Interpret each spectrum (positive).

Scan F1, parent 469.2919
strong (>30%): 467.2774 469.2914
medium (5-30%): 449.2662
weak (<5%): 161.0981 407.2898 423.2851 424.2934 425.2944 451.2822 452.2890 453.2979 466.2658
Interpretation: Tentative composition C27H42NaO5+. Retention 403 s.

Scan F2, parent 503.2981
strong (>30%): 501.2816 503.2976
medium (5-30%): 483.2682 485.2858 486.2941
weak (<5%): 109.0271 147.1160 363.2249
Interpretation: The ion is C27H44NaO7+. Retention 314 s.

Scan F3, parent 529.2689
strong (>30%): 211.2059 [C14H27O+] 285.2422 [C17H33O3+] 286.2464
medium (5-30%): 95.0850 [C7H11+] 109.1023 111.1182 123.1170 [C9H15+] 137.1324 [C10H17+] 193.1960 [C14H25+] 212.2087 229.2160 [C14H29O2+] 303.2533 [C17H35O4+] 527.3015
weak (<5%): 85.1020 [C6H13+] 97.1013 127.0394 [C6H7O3+] 127.1494 190.9999 [C6H7O5S+] 247.2277 285.1424 287.2466
Interpretation: A weak lead: SQMG 14:0, C23H44O11S, [M+H]+. Retention 395 s.

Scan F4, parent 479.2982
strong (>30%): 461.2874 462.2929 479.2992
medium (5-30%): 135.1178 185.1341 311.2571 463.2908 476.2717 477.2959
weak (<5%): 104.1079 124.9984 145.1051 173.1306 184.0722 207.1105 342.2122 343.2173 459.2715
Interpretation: Candidate ion formulas, none certain: C22H43N2O9+ 0.12. Losses from the precursor: H2O to 461.2874. Retention 417 s.

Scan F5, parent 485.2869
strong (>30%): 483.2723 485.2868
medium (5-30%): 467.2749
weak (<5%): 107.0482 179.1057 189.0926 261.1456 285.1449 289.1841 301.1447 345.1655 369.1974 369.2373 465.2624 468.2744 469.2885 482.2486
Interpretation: Tentative composition C27H42NaO6+. Retention 363 s.

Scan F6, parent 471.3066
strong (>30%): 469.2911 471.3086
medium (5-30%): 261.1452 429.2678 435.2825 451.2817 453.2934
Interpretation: Candidate ion formulas, none certain: C24H43N2O7+ 0.75. The first would be C24H42N2O7 as [M+H]+. Retention 367 s.

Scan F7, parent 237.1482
strong (>30%): 109.0651 [C7H9O+] 121.0638 [C8H9O+] 135.0794 137.0599 [C8H9O2+] 144.0939 [C11H12+•] 159.1160 [C12H15+ (C2H6O3 lost)] 163.0748 [C10H11O2+ (C4H10O lost)] 181.0861 [C10H13O3+ (C4H8 lost)] 219.1383 [C14H19O2+ (H2O lost)] 237.1500 [precursor]
medium (5-30%): 85.0293 [C4H5O2+] 91.0551 [C7H7+] 93.0708 [C7H9+] 95.0495 [C6H7O+] 105.0692 [C8H9+] 107.0855 [C8H11+] 119.0843 131.0847 [C10H11+] 133.1007 [C10H13+] 139.0746 [C8H11O2+ (C6H10O lost)] 151.0759 [C9H11O2+ (C5H10O lost)] 173.1335
Interpretation: Likely formula C14H20O3 ([M+H]+, ion C14H21O3+). Retention 312 s.

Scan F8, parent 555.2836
strong (>30%): 121.1009 [C9H13+] 219.2099 [C16H27+] 237.2208 [C16H29O+] 311.2584 [C19H35O3+]
medium (5-30%): 81.0702 [C6H9+] 97.0636 97.1016 [C7H13+] 107.0858 [C8H11+] 109.1017 [C8H13+] 123.1164 [C9H15+] 135.1172 [C10H15+] 137.1330 [C10H17+] 139.1116 [C9H15O+] 149.1324 [C11H17+] 220.2134 238.2245 255.2305 287.2367 [C20H31O+] 312.2604 553.3133
weak (<5%): 111.0798 [C7H11O+] 163.1475 [C12H19+]
Interpretation: A weak lead: SQMG 16:1, C25H46O11S, [M+H]+. Retention 408 s.

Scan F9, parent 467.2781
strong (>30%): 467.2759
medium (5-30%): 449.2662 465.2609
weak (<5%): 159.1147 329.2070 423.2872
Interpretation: Tentative composition C27H40NaO5+. A better scan would help confirm this. Retention 411 s.

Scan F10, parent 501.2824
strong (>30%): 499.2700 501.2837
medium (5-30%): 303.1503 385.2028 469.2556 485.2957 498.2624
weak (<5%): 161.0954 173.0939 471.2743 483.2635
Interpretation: Tentative composition C27H42NaO7+. A better scan would help confirm this. Retention 352 s.

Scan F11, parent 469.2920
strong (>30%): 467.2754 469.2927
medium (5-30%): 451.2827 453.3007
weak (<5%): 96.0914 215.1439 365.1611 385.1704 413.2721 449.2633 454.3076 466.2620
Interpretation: Candidate ion formulas, none certain: C22H46O8P+ 0.75; C27H42NaO5+ 0.15. The first would be C22H45O8P as [M+H]+. Assuming C22H46O8P+: assigned ions: 451.2827 C22H44O7P+, 215.1439 C15H19O+. Losses from the precursor: H2O to 451.2827. Retention 398 s.

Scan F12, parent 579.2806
strong (>30%): 301.1413 353.2657 [C19H38NaO4+]
medium (5-30%): 230.9934 249.0030 341.0515 [C9H18NaO10S+] 354.2694 579.2794 [precursor]
weak (<5%): 115.0360 149.0204 212.9819 302.1421 355.2725 395.2722
Interpretation: Likely the lipid SQMG 16:0 (C25H48O11S, [M+Na]+). Retention 432 s.

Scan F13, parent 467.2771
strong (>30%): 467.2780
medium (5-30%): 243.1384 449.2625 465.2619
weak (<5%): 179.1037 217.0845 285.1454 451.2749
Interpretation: Tentative composition C27H40NaO5+. Retention 413 s.

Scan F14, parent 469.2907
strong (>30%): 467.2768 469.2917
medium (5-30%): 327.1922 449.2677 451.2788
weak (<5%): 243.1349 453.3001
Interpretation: Tentative composition C27H42NaO5+. Retention 402 s.

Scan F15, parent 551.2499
strong (>30%): 325.2345 [C17H34NaO4+]
medium (5-30%): 230.9938 [C6H8NaO6S+] 249.0019 326.2408 341.0520 551.2476 [precursor]
weak (<5%): 149.0205 212.9826 327.2357 367.2451 417.2656 453.2789
Interpretation: Likely the lipid SQMG 14:0 (C23H44O11S, [M+Na]+). Retention 393 s.

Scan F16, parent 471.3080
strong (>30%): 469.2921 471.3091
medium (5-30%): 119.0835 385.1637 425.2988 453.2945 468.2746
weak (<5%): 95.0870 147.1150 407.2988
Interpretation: Tentative composition C27H44NaO5+. Retention 400 s.

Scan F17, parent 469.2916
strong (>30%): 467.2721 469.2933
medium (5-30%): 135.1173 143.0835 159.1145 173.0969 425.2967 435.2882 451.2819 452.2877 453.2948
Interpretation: Tentative composition C27H42NaO5+. Retention 361 s.

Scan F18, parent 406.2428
strong (>30%): 406.2436 [precursor]
medium (5-30%): 125.0971 144.1029 236.1488 [C10H22NO5+] 388.2365
weak (<5%): 97.1020 [C7H13+] 100.1124 [C6H14N+] 141.0551 [C7H9O3+] 153.0922 171.1017 [C9H15O3+] 189.1134 237.1532 245.1340 309.0864 325.0340 389.2348
Interpretation: Likely formula C19H35NO8 ([M+H]+, ion C19H36NO8+). A better scan would help confirm this. Retention 248 s.

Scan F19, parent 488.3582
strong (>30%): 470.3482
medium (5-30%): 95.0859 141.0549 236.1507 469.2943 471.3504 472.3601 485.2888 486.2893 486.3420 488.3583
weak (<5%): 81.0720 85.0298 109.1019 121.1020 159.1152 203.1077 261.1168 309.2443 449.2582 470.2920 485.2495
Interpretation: Candidate ion formulas, none certain: C26H50NO7+ 0.85. The first would be C26H49NO7 as [M+H]+. Assuming C26H50NO7+: main product ions: 470.3482 C26H48NO6+, 141.0549 C7H9O3+, 95.0859 C7H11+. Losses from the precursor: H2O to 470.3482. Retention 326 s.

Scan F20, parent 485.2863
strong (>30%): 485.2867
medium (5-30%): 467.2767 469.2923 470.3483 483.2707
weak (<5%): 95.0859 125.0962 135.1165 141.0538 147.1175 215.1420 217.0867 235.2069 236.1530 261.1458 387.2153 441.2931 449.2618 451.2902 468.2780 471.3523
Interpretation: Tentative composition C27H42NaO6+. Retention 334 s.

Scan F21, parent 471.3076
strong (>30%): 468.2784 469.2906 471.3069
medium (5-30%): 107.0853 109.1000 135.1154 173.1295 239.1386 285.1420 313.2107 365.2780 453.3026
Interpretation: Tentative composition C27H44NaO5+. A better scan would help confirm this. Retention 418 s.

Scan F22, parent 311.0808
strong (>30%): 108.0446 [C6H6NO+] 156.0115 [C6H6NO2S+ (piece *S(=O)(=O)c1ccc(N)cc1)] 156.0765 [C6H10N3O2+ (piece *Nc1cc(OC)nc(OC)n1)]
medium (5-30%): 92.0507 141.0532 154.0618 [C6H8N3O2+ (piece *Nc1cc(OC)nc(OC)n1)] 157.0799 173.0581 218.0235 [C6H8N3O4S+ (piece *S(=O)(=O)Nc1cc(OC)nc(OC)n1)] 245.1036 [C12H13N4O2+ (H2O2S lost)] 311.0802 [precursor]
weak (<5%): 99.0554 109.0478 127.0490 155.0692 157.0156 157.0469 230.0789 236.0328
Interpretation: [M+H]+ of C12H14N4O4S, probably Sulfadimethoxine, COc1cc(NS(=O)(=O)c2ccc(N)cc2)nc(OC)n1. Retention 296 s.
Candidates for C12H14N4O4S [M+H]+, with the chance of each: Sulfadimethoxine, COc1cc(NS(=O)(=O)c2ccc(N)cc2)nc(OC)n1 (79%); sulphamoprine, COc1cc(OC)nc(NS(=O)(=O)c2ccc(N)cc2)n1 (9%); Sulfadoxine, COc1ncnc(NS(=O)(=O)c2ccc(N)cc2)c1OC (5%); not listed (7%)

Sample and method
Organism: Sargassum
Mass spectrometer: maXis
Preparation in this study: 50% methanol/water extracts of dried seaweed; LC-MS/MS on a Bruker maXis qTOF.
Study design: Untargeted LC-MS/MS profiling of extracts from different seaweed species collected in Hawaii. The design compares species; there are no interventions.
Run details: extract: 50% methanol/water; material: seaweed thallus
Dataset: Macroalgae samples from Kona, HI
